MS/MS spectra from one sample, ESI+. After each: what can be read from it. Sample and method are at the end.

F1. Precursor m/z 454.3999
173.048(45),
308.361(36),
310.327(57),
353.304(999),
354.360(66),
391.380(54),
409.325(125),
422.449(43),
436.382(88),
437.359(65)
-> Tentative composition C26H52N3O3+. This scan alone may not settle the call. Elutes at 23.9 min.
Fragment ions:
  353.304 = C22H41O3+

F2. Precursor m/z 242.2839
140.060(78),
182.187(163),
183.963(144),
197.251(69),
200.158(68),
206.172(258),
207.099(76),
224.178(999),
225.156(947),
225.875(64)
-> Tentative composition C16H36N+. Much of the strong signal is not assigned to this ion. Elutes at 24.3 min.

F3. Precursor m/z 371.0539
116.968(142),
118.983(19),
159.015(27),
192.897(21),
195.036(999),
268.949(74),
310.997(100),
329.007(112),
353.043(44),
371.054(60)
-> Reads as metal adduct ion. Elutes at 24.7 min.

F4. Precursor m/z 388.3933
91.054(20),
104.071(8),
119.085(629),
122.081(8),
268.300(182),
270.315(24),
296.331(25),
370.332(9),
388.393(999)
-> C27H50N+; most likely C27H50N as [M]+. No structure assigned. Class: Benzene and substituted derivatives. Elutes at 24.7 min.
Candidates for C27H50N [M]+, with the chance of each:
  (4-ethylphenyl)methyl-hexadecyl-dimethylazanium, CCCCCCCCCCCCCCCC[N+](C)(C)Cc1ccc(CC)cc1 30%
  none of these 70%
Fragment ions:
  119.085 = C9H11+
  268.300 = C18H38N+
  388.393 = C27H50N+ (precursor)

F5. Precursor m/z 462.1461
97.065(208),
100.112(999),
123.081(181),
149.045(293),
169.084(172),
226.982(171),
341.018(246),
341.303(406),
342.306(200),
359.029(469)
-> Fragments with one fitting formula: 123.081 C8H11O+, 100.112 C6H14N+, 97.065 C6H9O+. Elutes at 25.8 min.

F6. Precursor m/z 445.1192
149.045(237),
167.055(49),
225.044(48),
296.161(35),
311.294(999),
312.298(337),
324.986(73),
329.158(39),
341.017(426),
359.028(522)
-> Reads as siloxane background ion. Elutes at 25.9 min.

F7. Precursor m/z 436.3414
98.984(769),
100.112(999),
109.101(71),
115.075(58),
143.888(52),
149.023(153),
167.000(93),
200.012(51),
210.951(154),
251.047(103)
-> Fragments with one fitting formula: 109.101 C8H13+, 100.112 C6H14N+. Elutes at 26.0 min.

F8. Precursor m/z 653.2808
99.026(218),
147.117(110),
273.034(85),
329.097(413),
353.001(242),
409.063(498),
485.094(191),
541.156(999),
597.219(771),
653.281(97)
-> Neutral losses: C4H8 to 597.219. Fragments with one fitting formula: 147.117 C11H15+. Elutes at 26.1 min.

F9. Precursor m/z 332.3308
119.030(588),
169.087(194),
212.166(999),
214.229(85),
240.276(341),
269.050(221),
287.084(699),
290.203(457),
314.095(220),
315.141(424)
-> Ion formula C23H42N+; adduct and structure open. This scan alone may not settle the call. Much of the strong signal is not assigned to this ion. Elutes at 27.1 min.

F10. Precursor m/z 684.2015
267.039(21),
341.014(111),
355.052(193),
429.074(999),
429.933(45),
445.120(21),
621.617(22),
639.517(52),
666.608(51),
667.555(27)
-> Reads as siloxane background ion. This scan alone may not settle the call. Elutes at 27.2 min.

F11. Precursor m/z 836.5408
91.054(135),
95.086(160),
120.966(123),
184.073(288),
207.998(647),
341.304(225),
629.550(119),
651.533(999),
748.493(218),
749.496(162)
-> Ion formula C46H79NO10P+; adduct and structure open. Class: Glycerophospholipids. Elutes at 27.5 min.
Fragment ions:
  91.054 = C7H7+
  95.086 = C7H11+
  184.073 = C5H15NO4P+
  341.304 = C21H41O3+
  629.550 = C41H73O4+
  748.493 = C42H71NO8P+ (loss of C4H8O2)

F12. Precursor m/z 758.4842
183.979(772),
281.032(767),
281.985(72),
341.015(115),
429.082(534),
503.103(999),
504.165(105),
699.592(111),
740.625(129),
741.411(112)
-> Tentative composition C44H64N5O6+. This ion alone may not settle the call. Much of the strong signal is not assigned to this ion. Elutes at 27.7 min.

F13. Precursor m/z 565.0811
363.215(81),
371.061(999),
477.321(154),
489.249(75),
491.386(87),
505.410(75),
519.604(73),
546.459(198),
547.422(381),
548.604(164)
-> [M+H]+ of C16H26N2O16P2; a weak lead is dTDP-D-glucose, Cc1cn(C2CC(O)C(COP(=O)(O)OP(=O)(O)OC3OC(CO)C(O)C(O)C3O)O2)c(=O)[nH]c1=O or something close to it. Elutes at 28.0 min.
Candidates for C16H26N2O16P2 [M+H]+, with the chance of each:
  dTDP-D-glucose, Cc1cn(C2CC(O)C(COP(=O)(O)OP(=O)(O)OC3OC(CO)C(O)C(O)C3O)O2)c(=O)[nH]c1=O 58%
  none of these 42%

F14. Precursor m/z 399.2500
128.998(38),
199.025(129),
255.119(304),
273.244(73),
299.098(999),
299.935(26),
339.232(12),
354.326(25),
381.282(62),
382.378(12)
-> Ion formula C18H40O7P+; adduct and structure open. This scan alone may not settle the call. Much of the strong signal is not assigned to this ion. Elutes at 28.1 min.

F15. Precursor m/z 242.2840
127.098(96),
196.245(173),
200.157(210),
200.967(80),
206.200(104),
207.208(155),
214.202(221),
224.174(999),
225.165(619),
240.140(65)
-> Tentative composition C16H36N+. Much of the strong signal is not assigned to this ion. Elutes at 28.2 min.

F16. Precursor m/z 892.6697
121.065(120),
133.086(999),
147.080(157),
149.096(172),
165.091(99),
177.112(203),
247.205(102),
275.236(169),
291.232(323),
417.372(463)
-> C48H94NO13+; most likely C48H90O13 as [M+NH4]+. No structure assigned. Class: Phenol ethers. Elutes at 29.0 min.
Candidates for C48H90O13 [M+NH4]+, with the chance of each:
  CCCCCCCCCCOCCOCCOCCOCCOCCOCCOCCOCCOCCOCCOCCOCCOc1ccc(CCCCCCCC)cc1 23%
  none of these 77%
Fragment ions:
  121.065 = C8H9O+
  147.080 = C10H11O+
  149.096 = C10H13O+
  165.091 = C10H13O2+
  247.205 = C17H27O+
  275.236 = C19H31O+
  291.232 = C19H31O2+
  417.372 = C28H49O2+

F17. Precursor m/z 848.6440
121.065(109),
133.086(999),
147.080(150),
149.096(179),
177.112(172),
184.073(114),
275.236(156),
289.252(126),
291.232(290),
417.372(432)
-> [M+NH4]+ of C46H86O12; a weak lead is CCCCCCCCCCCCCCCCCCc1ccc(OCCOCCOCCOCCOCCOCCOCCOCCOCCOCCOCCO)cc1 or something close to it. Class: Phenol ethers. Elutes at 29.1 min.
Candidates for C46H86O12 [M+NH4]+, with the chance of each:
  CCCCCCCCCCCCCCCCCCc1ccc(OCCOCCOCCOCCOCCOCCOCCOCCOCCOCCOCCO)cc1 39%
  CCCCCCCCCCOCCOCCOCCOCCOCCOCCOCCOCCOCCOCCOCCOc1ccc(CCCCCCCC)cc1 4%
  none of these 57%
Fragment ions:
  121.065 = C8H9O+
  147.080 = C10H11O+
  149.096 = C10H13O+
  184.073 = C9H12O4+•
  275.236 = C19H31O+
  289.252 = C20H33O+
  291.232 = C19H31O2+
  417.372 = C28H49O2+

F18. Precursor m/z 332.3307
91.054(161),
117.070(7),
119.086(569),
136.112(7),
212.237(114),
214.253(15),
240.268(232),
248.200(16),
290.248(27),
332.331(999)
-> Tentative composition C23H42N+. Elutes at 29.3 min.
Candidates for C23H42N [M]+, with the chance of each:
  dodecyl-[(4-ethylphenyl)methyl]-dimethylazanium, CCCCCCCCCCCC[N+](C)(C)Cc1ccc(CC)cc1 27%
  Benzyl-dimethyl-tetradecylammonium, CCCCCCCCCCCCCC[N+](C)(C)Cc1ccccc1 8%
  dodecyl-dimethyl-(1-phenylpropan-2-yl)azanium, CCCCCCCCCCCC[N+](C)(C)C(C)Cc1ccccc1 6%
  none of these 59%
Fragment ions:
  91.054 = C7H7+
  119.086 = C9H11+
  212.237 = C14H30N+
  240.268 = C16H34N+ (loss of C7H8)
  332.331 = C23H42N+ (precursor)

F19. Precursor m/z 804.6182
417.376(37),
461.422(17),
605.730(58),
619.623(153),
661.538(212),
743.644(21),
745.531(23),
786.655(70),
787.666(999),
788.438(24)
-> Ion formula C44H86NO11+; adduct and structure open. This scan alone may not settle the call. Much of the strong signal is not assigned to this ion. Elutes at 29.5 min.

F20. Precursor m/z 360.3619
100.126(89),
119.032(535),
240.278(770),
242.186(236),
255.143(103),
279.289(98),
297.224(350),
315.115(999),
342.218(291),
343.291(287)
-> Ion formula C25H46N+; adduct and structure open. This scan alone may not settle the call. Elutes at 29.7 min.

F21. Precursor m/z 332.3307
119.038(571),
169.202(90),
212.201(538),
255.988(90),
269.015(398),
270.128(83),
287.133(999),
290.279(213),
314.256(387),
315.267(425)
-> Tentative composition C23H42N+. This scan alone may not settle the call. Much of the strong signal is not assigned to this ion. Elutes at 30.3 min.

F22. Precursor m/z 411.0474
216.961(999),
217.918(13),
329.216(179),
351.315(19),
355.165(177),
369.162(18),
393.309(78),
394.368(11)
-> Reads as inorganic or metal-containing ion. Elutes at 30.4 min.

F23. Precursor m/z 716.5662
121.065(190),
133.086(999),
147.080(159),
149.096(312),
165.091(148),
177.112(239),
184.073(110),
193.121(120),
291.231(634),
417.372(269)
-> [M+NH4]+ of C40H74O9; a weak lead is CCCCCCCCCCCCCCCCCCc1ccc(OCCOCCOCCOCCOCCOCCOCCOCCO)cc1 or something close to it. Class: Phenol ethers. Elutes at 30.5 min.
Candidates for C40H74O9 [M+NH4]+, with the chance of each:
  CCCCCCCCCCCCCCCCCCc1ccc(OCCOCCOCCOCCOCCOCCOCCOCCO)cc1 17%
  CCCCCCCCCOCCOCCOCCOCCOCCOCCOCCOCCOc1ccc(CCCCCCCCC)cc1 (in silico) 5%
  none of these 78%
Fragment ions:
  121.065 = C8H9O+
  147.080 = C10H11O+
  149.096 = C10H13O+
  165.091 = C10H13O2+
  184.073 = C9H12O4+•
  193.121 = C12H17O2+
  291.231 = C19H31O2+

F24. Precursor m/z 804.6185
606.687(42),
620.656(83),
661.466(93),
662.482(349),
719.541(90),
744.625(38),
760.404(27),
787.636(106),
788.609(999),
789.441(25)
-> Ion formula C44H86NO11+; adduct and structure open. This scan alone may not settle the call. Elutes at 30.6 min.

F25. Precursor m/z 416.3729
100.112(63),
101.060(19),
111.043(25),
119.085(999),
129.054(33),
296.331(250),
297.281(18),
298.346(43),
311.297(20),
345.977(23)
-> Candidate ion formulas, none certain: C24H50NO4+ (73% of fragment height). If C24H50NO4+: assigned ions: 298.346 C20H44N+, 296.331 C20H42N+, 119.085 C9H11+, 100.112 C6H14N+. Elutes at 30.6 min.

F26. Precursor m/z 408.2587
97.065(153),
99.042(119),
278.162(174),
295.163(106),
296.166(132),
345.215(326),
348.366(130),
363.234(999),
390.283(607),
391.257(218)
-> No annotation. Elutes at 30.6 min.

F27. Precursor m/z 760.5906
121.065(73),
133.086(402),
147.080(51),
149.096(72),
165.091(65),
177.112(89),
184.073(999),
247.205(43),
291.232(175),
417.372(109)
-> Fragments with one fitting formula: 149.096 C10H13O+, 133.086 C6H13O3+, 121.065 C8H9O+. Elutes at 30.9 min.

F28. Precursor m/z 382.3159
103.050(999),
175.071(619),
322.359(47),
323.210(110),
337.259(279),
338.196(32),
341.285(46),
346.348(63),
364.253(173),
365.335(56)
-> Neutral losses: C2H7N to 337.259. Fragments with one fitting formula: 103.050 C3H7N2O2+. Elutes at 30.9 min.

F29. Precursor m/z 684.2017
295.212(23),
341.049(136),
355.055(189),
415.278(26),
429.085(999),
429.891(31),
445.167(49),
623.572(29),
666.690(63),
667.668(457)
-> Reads as siloxane background ion. This scan alone may not settle the call. Elutes at 31.1 min.

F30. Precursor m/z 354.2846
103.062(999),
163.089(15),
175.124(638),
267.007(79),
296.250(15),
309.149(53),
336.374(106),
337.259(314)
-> Neutral losses: NH3 to 337.259. Elutes at 31.5 min.

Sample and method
Organism: Mus musculus
Instrument: LTQ Orbitrap Velos Pro
Method: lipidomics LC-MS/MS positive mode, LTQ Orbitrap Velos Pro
Material: lung
Time: 1 days
Study: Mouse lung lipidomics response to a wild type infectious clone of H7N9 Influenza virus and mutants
Tags: omics, lipidomics, H7N9
